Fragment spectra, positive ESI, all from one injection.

Scan(spectrum_id="F1", parent_mz=461.2719, peakList={95.0868: 4, 141.1028: 4, 154.0847: 6, 155.0931: 5, 171.1175: (5, "C13H15+"), 389.2514: (97, "C18H38NaO7+ (C3H4O2 lost)"), 390.2527: 32, 390.2950: 5, 391.2516: 5, 461.2723: (100, "C21H42NaO9+ precursor")})
Annotation: Ion C21H42NaO9+, likely [M+Na]+ of C21H42O9; structure open. This scan alone may not settle the call. tR 4.6 min.
Candidates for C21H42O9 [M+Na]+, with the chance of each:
CCCCCCOCCOCCOCCOCCOCCOCCOCCC(=O)O, p=35%
CC(O)COC(C)COC(C)COC(C)COC(C)COC(C)COCCC(=O)O, p=15%
other, p=50%

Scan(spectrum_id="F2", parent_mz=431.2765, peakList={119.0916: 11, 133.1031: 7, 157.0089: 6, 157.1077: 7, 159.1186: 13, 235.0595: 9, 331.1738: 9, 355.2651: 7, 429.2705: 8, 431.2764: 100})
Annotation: Ion formula probably C24H40NaO5+. This scan alone may not settle the call. tR 4.9 min.

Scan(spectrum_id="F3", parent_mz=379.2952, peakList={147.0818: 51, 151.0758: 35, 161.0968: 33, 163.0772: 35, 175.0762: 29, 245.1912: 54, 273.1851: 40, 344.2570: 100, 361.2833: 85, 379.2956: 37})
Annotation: Ion formula probably C22H39N2O3+. This scan alone may not settle the call. tR 4.9 min.

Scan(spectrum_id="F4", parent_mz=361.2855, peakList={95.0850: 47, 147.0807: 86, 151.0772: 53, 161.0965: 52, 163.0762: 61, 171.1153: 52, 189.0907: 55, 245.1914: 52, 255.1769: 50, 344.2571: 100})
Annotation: Ion formula probably C22H37N2O2+. tR 4.9 min.

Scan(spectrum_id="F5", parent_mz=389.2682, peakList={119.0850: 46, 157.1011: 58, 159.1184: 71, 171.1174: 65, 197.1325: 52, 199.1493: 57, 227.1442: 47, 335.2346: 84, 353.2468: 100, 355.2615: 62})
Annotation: Composition C24H37O4+; not identified further. tR 4.9 min.

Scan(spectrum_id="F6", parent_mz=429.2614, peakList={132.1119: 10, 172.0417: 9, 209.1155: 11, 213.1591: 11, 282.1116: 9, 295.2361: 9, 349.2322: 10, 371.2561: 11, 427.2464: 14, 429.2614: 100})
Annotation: Composition C24H38NaO5+; not identified further. This scan alone may not settle the call. tR 4.9 min.

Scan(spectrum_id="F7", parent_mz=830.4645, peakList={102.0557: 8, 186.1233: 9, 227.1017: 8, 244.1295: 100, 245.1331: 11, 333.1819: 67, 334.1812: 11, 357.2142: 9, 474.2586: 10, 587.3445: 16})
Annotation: By mass alone: 102.0557 C4H8NO2+. tR 5.4 min.

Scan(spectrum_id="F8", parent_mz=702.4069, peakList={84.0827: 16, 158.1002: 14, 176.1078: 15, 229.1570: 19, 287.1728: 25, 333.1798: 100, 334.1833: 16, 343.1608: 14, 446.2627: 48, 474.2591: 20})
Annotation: Not annotated. tR 5.5 min.

Scan(spectrum_id="F9", parent_mz=391.2841, peakList={145.1020: (100, "C11H13+"), 147.1165: (26, "C11H15+"), 149.1350: 36, 199.1486: (52, "C15H19+"), 213.1647: (37, "C16H21+"), 227.1799: (38, "C17H23+"), 309.2582: (95, "C23H33+ (CH6O4 lost)"), 310.2607: 27, 337.2523: (30, "C24H33O+ (3 H2O lost)"), 355.2622: 63})
Annotation: [M+H]+ of C24H38O4; best candidate, uncertain: 12-Ketolithocholic acid, CC(CCC(=O)O)C1CCC2C3CCC4CC(O)CCC4(C)C3CC(=O)C12C. tR 5.7 min.
Candidates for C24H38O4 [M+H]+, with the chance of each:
12-Ketolithocholic acid, CC(CCC(=O)O)C1CCC2C3CCC4CC(O)CCC4(C)C3CC(=O)C12C, p=54%
CC(CC(O)C(=O)O)C1CCC2C3CCC4CCCCC4(C)C3CC(=O)C12C, p=5%
7beta-Hydroxy-12-oxo-5beta-cholan-24-oic Acid, CC(CCC(=O)O)C1CCC2C3C(O)CC4CCCCC4(C)C3CC(=O)C12C, p=4%
other, p=37%

Scan(spectrum_id="F10", parent_mz=278.1910, peakList={91.0548: (41, "C7H7+"), 105.0707: (46, "C8H9+"), 117.0703: (69, "C9H9+"), 155.0872: 38, 178.0779: (45, "C14H10+•"), 179.0849: 43, 191.0866: (100, "C15H11+ (C5H13N lost)"), 205.1008: (54, "C16H13+ (C4H11N lost)"), 218.1111: 61, 233.1307: 49})
Annotation: Composition C20H24N+; not identified further. This scan alone may not settle the call. tR 5.8 min.

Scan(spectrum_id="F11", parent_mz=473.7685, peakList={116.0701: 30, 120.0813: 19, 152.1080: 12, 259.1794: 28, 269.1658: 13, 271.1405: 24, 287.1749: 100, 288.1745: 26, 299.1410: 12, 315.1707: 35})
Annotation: By mass alone: 152.1080 C9H14NO+, 120.0813 C8H10N+. Commonly read as 120.0813 (phenylalanine immonium), though other structures fit. tR 5.9 min.

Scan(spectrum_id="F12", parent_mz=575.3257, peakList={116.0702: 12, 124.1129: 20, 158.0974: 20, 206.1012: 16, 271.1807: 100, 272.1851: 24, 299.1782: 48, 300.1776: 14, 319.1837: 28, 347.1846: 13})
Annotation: By mass alone: 158.0974 C11H12N+, 124.1129 C8H14N+, 116.0702 C5H10NO2+. tR 5.9 min.

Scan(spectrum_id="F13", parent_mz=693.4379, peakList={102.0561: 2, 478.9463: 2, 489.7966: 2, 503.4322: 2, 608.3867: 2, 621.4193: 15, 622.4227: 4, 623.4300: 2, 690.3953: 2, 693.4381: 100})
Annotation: Ion formula probably C33H66NaO13+. This ion alone may not settle the call. tR 6.0 min.

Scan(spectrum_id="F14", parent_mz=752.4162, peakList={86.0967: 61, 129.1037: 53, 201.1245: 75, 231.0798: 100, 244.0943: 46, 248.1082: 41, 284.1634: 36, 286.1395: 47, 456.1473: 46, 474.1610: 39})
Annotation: By mass alone: 86.0967 C5H12N+. Commonly read as 86.0967 (leucine or isoleucine immonium), though other structures fit. tR 6.0 min.

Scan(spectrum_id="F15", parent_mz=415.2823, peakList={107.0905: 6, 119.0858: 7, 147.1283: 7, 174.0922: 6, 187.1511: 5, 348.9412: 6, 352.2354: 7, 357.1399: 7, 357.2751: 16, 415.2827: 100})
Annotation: Ion formula probably C24H40NaO4+. tR 6.0 min.

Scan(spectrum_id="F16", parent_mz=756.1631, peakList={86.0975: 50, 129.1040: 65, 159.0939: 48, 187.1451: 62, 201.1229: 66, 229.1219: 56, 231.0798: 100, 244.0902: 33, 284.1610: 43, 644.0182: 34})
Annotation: Not annotated. tR 6.4 min.

Scan(spectrum_id="F17", parent_mz=278.1907, peakList={91.0554: (39, "C7H7+"), 105.0703: (57, "C8H9+"), 117.0713: 100, 155.0860: (46, "C12H11+"), 179.0861: (47, "C14H11+ (C6H13N lost)"), 191.0861: (84, "C15H11+ (C5H13N lost)"), 204.0935: (42, "C16H12+•"), 205.0999: 51, 218.1105: (59, "C17H14+•"), 233.1323: (56, "C18H17+ (C2H7N lost)")})
Annotation: Composition C20H24N+; not identified further. tR 6.9 min.

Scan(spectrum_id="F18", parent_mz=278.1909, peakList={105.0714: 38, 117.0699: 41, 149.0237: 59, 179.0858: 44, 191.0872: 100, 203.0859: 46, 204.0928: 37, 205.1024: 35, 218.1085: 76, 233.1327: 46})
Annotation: Composition C20H24N+; not identified further. This scan alone may not settle the call. tR 7.4 min.

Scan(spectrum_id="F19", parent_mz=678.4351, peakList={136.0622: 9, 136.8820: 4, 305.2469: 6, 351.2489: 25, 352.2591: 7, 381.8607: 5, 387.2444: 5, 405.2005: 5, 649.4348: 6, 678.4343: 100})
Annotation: By mass alone: 136.0622 C5H6N5+. Commonly read as 136.0622 (protonated adenine), though other structures fit. tR 7.9 min.

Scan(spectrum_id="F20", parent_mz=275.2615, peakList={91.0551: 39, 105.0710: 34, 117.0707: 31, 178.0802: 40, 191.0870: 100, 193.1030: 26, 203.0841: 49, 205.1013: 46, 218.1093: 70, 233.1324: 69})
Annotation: No confident match or formula. tR 8.4 min.

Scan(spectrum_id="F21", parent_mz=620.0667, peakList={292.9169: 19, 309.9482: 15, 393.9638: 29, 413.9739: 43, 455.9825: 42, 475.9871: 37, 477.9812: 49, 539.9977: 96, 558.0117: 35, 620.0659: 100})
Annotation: Likely inorganic or metal-containing ion. tR 9.2 min.

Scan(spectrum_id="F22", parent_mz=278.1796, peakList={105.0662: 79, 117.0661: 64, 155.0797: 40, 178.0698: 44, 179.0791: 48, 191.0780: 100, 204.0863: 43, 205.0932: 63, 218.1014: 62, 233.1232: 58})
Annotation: Losses from the precursor: C2H7N to 233.1232. tR 9.5 min.

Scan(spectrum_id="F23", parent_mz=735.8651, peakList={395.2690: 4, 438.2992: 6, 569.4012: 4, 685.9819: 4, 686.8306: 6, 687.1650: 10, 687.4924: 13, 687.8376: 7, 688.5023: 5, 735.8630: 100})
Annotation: Unknown. tR 11.0 min.

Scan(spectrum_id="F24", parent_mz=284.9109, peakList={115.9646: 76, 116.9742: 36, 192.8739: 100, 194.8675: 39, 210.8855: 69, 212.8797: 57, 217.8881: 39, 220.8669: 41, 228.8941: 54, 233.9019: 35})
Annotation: Likely inorganic or metal-containing ion. tR 12.4 min.

Scan(spectrum_id="F25", parent_mz=242.2841, peakList={100.1136: 22, 101.1173: 6, 130.1651: 12, 142.1589: (100, "C9H20N+"), 147.1069: 6, 170.1906: (6, "C11H24N+ (C5H12 lost)"), 184.2040: 18, 186.2232: (33, "C12H28N+ (C4H8 lost)"), 187.2239: 15, 242.2840: (61, "C16H36N+ precursor")})
Annotation: Composition C16H36N+; not identified further. This scan alone may not settle the call. tR 14.0 min.

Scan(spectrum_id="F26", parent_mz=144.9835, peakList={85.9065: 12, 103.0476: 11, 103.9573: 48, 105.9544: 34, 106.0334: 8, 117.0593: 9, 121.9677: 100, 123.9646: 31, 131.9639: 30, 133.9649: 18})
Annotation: Likely inorganic or metal-containing ion. tR 14.0 min.

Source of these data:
Organism or sample type: Mus musculus
MS platform: maXis
Study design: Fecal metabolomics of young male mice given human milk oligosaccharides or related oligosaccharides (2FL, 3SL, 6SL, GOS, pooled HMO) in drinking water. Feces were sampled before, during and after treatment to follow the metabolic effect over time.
Sample: material: feces; treatment: 2FL in drinking water; time: day of treatment: d1; method: C18 reverse phase, positive ESI LC-MS/MS; treatment stage: Treatment
Keywords: Metabolomics
MassIVE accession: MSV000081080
